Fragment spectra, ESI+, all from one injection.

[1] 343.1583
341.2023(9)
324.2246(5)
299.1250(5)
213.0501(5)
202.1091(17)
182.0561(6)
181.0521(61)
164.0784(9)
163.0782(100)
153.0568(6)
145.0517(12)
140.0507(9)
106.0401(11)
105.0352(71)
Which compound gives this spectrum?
The ion is C20H23O5+. A better scan would help confirm this. Much of the strong signal is not assigned to this ion. Eluted at 173 s.

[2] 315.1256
150.0648(12)
149.0611(100) C9H9O2+
105.0347(38) C7H5O+
Which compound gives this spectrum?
Likely Diethylene glycol dibenzoate, O=C(OCCOCCOC(=O)c1ccccc1)c1ccccc1 or a close isomer (C18H18O5, [M+H]+). Eluted at 160 s.
Candidates for C18H18O5 [M+H]+, with the chance of each: 48% Diethylene glycol dibenzoate, O=C(OCCOCCOC(=O)c1ccccc1)c1ccccc1; 52% none of these

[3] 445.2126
266.1501(16)
265.1463(100) C15H21O4+
247.1365(26)
217.1238(11) C14H17O2+
211.1127(9) C15H15O+
199.1128(9) C14H15O+
193.0874(37) C11H13O3+
189.0921(9) C12H13O2+
187.1139(18) C13H15O+
175.0772(11) C11H11O2+
159.1184(9) C12H15+
159.0832(13)
147.0819(9) C10H11O+
111.0452(13) C6H7O2+
Annotation?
Likely formula C21H32O10 ([M+H]+, ion C21H33O10+). A better scan would help confirm this. Eluted at 172 s.

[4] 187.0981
124.0864(8)
123.0812(70) C8H11O+
118.9432(7)
109.0649(7) C7H9O+
106.0750(6)
105.0710(21) C8H9+
105.0452(7)
96.0906(7)
95.0870(100) C7H11+
95.0512(6) C6H7O+
93.0699(13) C7H9+
87.0470(7)
81.0714(39) C6H9+
79.0557(35) C6H7+
Which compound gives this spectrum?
Likely formula C9H14O4 ([M+H]+, ion C9H15O4+). A better scan would help confirm this. Eluted at 156 s.

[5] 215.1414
172.1352(12) C9H18NO2+
155.1279(9)
154.1249(100) C9H16NO+
137.0972(20) C9H13O+
136.1147(13)
126.1312(7)
119.0881(11)
109.1033(31) C8H13+
108.0843(5)
95.0872(8) C7H11+
93.0695(7) C7H9+
91.0547(18) C7H7+
69.0732(4)
67.0567(11)
What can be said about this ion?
Best ion formula, uncertain: C10H19N2O3+. Eluted at 173 s.
Candidates for C10H18N2O3 [M+H]+, with the chance of each: 23% 2-[1-[(carbamoylamino)methyl]cyclohexyl]acetic acid, NC(=O)NCC1(CC(=O)O)CCCCC1; 77% none of these

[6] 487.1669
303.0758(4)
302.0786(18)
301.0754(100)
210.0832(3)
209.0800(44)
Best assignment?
Best ion formula, uncertain: C23H27N4O6S+. This ion alone may not settle the call. Eluted at 156 s.

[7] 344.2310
327.2080(17)
261.0642(7)
177.1124(18) C8H17O4+ (piece *CCOCCOCCOCCO)
164.0755(10)
163.0771(88) C10H11O2+
154.0644(5)
151.0961(6) C6H15O4+ (piece *OCCOCCOCCO)
133.0868(74) C6H13O3+ (piece *CCOCCOCCO)
123.0449(8) C7H7O2+
108.0463(6)
106.0383(6)
105.0349(85) C7H5O+
90.0655(7)
89.0609(100) C4H9O2+ (piece *CCOCCO)
What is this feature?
[M+NH4]+ of C14H30O8, probably heptaethylene glycol, OCCOCCOCCOCCOCCOCCOCCO. Eluted at 155 s.
Candidates for C14H30O8 [M+NH4]+, with the chance of each: 88% heptaethylene glycol, OCCOCCOCCOCCOCCOCCOCCO; 12% none of these

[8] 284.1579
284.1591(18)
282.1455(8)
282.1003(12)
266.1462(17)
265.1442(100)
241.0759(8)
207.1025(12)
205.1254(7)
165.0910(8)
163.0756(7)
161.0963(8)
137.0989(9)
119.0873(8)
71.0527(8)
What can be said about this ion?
Formula candidates: C13H22N3O4+ 0.44. Eluted at 172 s.

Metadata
Sample origin: Homo sapiens
Instrument: maXis
Preparation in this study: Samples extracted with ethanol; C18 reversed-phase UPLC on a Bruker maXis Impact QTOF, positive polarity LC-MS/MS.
Method: C18 RP-UPLC maXis Impact positive mode
Material: oral cavity swab
Clinical group: healthy late preterm infant
Repository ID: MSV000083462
